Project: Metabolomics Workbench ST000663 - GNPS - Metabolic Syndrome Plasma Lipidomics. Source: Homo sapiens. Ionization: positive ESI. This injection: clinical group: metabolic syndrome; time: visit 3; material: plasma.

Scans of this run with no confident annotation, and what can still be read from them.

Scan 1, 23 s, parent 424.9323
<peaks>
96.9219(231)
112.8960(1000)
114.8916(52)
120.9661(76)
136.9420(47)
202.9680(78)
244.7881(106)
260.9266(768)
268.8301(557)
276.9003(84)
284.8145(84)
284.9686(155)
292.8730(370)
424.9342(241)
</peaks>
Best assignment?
Likely inorganic or metal-containing ion. (p = 0.80)

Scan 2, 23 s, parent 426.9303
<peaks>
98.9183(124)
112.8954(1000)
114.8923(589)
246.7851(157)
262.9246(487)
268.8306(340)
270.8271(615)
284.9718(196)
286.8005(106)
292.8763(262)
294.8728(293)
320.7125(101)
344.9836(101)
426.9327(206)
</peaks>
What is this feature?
Likely inorganic or metal-containing ion. (p = 0.80)

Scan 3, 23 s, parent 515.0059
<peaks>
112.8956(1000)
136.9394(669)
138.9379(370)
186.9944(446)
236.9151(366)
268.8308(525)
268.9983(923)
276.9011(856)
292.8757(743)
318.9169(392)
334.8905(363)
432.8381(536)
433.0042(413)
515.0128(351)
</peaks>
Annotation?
Likely inorganic or metal-containing ion. (p = 0.80)

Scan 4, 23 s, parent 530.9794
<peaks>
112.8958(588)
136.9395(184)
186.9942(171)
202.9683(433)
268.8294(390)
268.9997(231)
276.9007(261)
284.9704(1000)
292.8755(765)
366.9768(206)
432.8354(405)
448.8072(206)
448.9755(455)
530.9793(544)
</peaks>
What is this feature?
Likely inorganic or metal-containing ion. (p = 0.80)

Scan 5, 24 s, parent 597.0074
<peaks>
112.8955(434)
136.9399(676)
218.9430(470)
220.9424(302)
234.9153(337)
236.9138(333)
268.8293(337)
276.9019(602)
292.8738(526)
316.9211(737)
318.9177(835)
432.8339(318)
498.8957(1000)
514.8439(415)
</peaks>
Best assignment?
Likely inorganic or metal-containing ion. (p = 0.80)

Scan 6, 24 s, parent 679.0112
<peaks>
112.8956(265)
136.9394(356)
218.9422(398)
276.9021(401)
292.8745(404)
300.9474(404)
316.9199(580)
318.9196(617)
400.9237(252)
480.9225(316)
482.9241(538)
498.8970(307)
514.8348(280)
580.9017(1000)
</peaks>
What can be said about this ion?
Likely inorganic or metal-containing ion. (p = 0.80)

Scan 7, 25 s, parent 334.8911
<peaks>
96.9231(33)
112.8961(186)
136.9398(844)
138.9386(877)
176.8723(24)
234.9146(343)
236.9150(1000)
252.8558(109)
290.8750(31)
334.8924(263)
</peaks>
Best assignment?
Likely inorganic or metal-containing ion. (p = 0.80)

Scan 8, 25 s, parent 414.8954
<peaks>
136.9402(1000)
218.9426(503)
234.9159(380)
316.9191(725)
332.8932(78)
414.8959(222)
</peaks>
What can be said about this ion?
Likely inorganic or metal-containing ion. (p = 0.80)

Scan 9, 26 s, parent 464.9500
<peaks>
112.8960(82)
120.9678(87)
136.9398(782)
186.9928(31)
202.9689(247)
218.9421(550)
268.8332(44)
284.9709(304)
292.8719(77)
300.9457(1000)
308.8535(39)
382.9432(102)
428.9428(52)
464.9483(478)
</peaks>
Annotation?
Likely inorganic or metal-containing ion. (p = 0.80)

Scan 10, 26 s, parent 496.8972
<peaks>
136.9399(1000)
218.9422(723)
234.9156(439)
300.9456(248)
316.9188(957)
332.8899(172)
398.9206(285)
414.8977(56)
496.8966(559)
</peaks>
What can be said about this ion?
Likely inorganic or metal-containing ion. (p = 0.80)

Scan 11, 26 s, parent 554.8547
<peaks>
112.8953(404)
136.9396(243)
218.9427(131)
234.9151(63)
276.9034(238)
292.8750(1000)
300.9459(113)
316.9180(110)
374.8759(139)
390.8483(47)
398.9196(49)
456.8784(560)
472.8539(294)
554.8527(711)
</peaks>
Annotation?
Likely inorganic or metal-containing ion. (p = 0.80)

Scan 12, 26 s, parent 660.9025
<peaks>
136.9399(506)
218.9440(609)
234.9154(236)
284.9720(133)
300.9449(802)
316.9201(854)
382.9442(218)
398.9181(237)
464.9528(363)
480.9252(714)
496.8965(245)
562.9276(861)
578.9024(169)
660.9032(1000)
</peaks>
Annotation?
Likely inorganic or metal-containing ion. (p = 0.80)

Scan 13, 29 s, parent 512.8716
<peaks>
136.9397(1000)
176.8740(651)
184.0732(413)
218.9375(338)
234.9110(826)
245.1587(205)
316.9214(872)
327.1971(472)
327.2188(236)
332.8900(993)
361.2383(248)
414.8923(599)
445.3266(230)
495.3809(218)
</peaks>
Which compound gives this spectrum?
Likely inorganic or metal-containing ion. (p = 0.80)

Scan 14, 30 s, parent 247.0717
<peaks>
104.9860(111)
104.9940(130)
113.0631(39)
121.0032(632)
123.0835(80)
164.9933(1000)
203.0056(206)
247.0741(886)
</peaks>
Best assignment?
Candidate ion formulas, none certain: C12H11N2O4+ (score 0.18, explains 63%).

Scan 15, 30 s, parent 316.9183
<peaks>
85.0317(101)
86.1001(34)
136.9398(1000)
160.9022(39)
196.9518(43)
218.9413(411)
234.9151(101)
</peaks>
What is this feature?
Reads as salt cluster ion (C4H9O8PNaK2+). (p = 0.97)

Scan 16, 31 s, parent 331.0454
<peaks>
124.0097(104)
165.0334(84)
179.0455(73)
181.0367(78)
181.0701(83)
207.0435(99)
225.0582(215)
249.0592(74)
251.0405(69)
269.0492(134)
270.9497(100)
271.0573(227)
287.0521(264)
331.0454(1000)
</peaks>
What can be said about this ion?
Reads as calcium adduct ion (CaC10H15N2O8+). A better scan would help confirm this. (p = 0.68)

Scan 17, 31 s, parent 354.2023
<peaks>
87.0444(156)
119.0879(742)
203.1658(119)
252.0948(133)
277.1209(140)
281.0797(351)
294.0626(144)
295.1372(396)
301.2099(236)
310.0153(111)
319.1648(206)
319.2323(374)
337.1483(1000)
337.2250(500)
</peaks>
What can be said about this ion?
Precursor loses H2O + NH3 to 319.1648. Low-mass fragments fit 87.0444 C4H7O2+.

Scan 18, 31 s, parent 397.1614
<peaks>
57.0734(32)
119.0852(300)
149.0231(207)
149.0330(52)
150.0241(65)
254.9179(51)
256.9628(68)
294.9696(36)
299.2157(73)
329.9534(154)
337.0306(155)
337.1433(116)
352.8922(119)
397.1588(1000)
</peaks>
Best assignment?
Precursor loses C2H4O2 to 337.1433. Low-mass fragments fit 119.0852 C9H11+.

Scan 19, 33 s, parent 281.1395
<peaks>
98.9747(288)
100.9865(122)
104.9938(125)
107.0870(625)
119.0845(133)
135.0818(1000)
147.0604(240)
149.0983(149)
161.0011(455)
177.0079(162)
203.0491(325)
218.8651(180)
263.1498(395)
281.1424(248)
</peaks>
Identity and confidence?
Ion formula probably C15H21O5+. A better scan would help confirm this.

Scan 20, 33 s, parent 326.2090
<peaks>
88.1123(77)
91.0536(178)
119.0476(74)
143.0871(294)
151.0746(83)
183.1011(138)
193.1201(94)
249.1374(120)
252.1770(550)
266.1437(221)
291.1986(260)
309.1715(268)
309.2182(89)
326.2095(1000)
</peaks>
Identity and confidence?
Low-mass fragments fit 88.1123 C5H14N+.

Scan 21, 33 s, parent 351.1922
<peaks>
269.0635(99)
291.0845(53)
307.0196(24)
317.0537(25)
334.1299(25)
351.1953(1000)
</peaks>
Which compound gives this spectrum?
Ion formula probably C18H32KO4+. Another ion of the same compound would help confirm this.

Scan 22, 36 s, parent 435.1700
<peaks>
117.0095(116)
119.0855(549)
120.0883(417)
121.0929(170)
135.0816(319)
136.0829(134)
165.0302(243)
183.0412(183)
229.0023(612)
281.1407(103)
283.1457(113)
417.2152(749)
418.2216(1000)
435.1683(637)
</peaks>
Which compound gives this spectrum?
Low-mass fragments fit 135.0816 C9H11O+, 119.0855 C9H11+.

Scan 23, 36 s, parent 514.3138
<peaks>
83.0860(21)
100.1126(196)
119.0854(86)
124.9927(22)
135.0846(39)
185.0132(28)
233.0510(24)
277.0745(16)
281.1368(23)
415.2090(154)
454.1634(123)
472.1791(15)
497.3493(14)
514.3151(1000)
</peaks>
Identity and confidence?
Low-mass fragments fit 119.0854 C9H11+, 100.1126 C6H14N+, 83.0860 C6H11+.

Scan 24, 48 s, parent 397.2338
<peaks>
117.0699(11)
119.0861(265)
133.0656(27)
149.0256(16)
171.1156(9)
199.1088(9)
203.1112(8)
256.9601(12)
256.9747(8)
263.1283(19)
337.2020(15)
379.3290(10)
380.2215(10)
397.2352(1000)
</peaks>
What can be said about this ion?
Candidate ion formulas, none certain: C20H33N2O6+ (score 0.11, explains 68%). Low-mass fragments fit 119.0861 C9H11+.

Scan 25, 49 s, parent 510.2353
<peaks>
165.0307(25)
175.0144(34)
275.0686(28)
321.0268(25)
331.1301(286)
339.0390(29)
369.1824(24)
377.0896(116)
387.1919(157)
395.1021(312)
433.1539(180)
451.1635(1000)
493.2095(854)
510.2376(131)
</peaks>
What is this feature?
C22H42NO8P2+; most likely C22H38O8P2 as [M+NH4]+. No structure assigned. A better scan would help confirm this. (p = 0.76).
Annotated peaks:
  510.2376 C22H42NO8P2+ (precursor)
  493.2095 C22H39O8P2+ (NH3 lost)
  451.1635 C19H33O8P2+ (C3H9N lost)
  433.1539 C19H31O7P2+ (C3H11NO lost)
  395.1021 C15H25O8P2+ (C7H17N lost)

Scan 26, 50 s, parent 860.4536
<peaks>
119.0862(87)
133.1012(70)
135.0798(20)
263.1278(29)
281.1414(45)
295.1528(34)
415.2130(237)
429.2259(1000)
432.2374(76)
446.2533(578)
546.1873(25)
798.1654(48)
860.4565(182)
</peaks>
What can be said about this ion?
Low-mass fragments fit 133.1012 C10H13+, 119.0862 C9H11+.

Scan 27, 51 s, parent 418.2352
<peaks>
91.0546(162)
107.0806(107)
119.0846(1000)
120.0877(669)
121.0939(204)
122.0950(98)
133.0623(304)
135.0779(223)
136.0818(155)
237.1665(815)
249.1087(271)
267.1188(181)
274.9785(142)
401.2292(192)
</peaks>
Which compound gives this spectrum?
Low-mass fragments fit 107.0806 C3H11N2O2+, 91.0546 C7H7+.

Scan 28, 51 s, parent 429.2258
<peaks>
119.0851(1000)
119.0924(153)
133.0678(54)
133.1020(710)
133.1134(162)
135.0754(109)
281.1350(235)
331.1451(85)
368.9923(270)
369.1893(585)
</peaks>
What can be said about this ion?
Low-mass fragments fit 133.1020 C10H13+, 119.0851 C9H11+.

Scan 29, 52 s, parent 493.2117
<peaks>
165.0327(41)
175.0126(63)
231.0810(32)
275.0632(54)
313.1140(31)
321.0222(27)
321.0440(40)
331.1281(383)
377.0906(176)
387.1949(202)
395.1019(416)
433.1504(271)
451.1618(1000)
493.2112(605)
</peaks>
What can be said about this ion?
Ion formula probably C22H39O8P2+. Another ion of the same compound would help confirm this. (p = 0.61).
Annotated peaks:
  493.2112 C22H39O8P2+ (precursor)
  451.1618 C19H33O8P2+ (C3H6 lost)
  395.1019 C15H25O8P2+ (C7H14 lost)
  377.0906 C15H23O7P2+ (C7H16O lost)
